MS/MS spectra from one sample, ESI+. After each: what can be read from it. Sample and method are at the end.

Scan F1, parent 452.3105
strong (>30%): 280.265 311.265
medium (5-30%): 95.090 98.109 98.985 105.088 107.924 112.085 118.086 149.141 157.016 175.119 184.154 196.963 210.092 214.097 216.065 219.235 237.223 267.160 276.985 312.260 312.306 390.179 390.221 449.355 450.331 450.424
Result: Fragments with one fitting formula: 149.141 C5H17N4O+, 118.086 C5H12NO2+. Elutes at 11.1 min.

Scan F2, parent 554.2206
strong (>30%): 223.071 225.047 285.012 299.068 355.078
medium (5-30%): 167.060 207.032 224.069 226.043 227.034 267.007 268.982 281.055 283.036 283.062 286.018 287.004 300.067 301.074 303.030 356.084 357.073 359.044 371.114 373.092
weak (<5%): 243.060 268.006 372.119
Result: Reads as siloxane background ion. This scan alone may not settle the call. Elutes at 12.0 min.

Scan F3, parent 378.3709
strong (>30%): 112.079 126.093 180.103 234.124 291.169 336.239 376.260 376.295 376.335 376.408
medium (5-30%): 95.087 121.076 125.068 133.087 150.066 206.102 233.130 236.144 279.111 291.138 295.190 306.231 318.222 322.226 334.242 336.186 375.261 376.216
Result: Fragments with one fitting formula: 126.093 C7H12NO+, 95.087 C7H11+. Elutes at 12.7 min.

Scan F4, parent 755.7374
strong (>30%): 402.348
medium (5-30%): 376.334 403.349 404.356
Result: Tentative formulas, best first: C50H95N2O2+ 0.48. Elutes at 12.9 min.

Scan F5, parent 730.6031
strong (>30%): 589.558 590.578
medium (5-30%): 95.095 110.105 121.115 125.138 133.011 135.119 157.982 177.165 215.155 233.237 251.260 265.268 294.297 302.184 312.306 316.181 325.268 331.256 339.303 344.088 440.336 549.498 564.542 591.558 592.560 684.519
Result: Tentative formulas, best first: C42H85NO6P+ 0.09. Elutes at 14.3 min.

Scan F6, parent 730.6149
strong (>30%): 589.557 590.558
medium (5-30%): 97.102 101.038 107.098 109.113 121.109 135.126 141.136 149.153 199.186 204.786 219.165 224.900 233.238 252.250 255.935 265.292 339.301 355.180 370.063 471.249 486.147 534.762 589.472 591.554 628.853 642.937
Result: Tentative formulas, best first: C42H84NO8+ 0.16. Fragments with one fitting formula: 97.102 C7H13+. Elutes at 14.4 min.

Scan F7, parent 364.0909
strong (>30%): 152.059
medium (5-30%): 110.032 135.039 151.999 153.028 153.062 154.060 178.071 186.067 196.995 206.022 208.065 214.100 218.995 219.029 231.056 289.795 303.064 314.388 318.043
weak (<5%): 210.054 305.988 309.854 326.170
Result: Tentative formulas, best first: C12H19N3O8P+ 0.08. Elutes at 16.8 min.

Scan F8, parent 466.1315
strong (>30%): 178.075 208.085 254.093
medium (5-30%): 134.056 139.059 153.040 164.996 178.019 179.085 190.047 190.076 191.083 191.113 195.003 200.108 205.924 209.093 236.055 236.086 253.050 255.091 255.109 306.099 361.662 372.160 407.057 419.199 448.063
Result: Tentative formulas, best first: C19H25NNaO11+ 0.09. Elutes at 18.3 min.

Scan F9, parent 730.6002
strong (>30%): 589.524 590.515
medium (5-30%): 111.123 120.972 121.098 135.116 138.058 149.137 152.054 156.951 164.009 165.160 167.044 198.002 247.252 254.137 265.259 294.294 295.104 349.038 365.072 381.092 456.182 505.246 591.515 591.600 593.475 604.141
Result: Fragment formulas: 590.515 C37H68NO4+, 589.524 C38H69O4+, 152.054 C4H10NO5+. Best ion formula, uncertain: C45H80NO6+. Elutes at 18.8 min.

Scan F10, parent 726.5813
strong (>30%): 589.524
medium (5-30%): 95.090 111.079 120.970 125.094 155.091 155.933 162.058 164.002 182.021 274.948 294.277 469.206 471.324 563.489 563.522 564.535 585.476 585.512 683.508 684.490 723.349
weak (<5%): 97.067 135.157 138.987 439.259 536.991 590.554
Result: Best ion formula, uncertain: C42H80NO8+. This scan alone may not settle the call. Elutes at 19.1 min.

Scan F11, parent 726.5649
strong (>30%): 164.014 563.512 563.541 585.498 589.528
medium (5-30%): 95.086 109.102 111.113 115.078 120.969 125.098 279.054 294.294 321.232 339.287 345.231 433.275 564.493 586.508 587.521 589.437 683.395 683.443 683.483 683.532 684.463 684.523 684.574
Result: Tentative formulas, best first: C45H76NO6+ 0.11. Fragments with one fitting formula: 109.102 C8H13+, 95.086 C7H11+. Elutes at 19.3 min.

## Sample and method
Organism listed for the study: Colostethus panamansis
Acquired on: maXis
This injection: extract: ethyl acetate; medium: R2A broth; setting: ventral skin
Data set: 3D molecular cartography of the Panamanian rocket frog Colostethus panamansis (Dendrobatidae)
Keywords: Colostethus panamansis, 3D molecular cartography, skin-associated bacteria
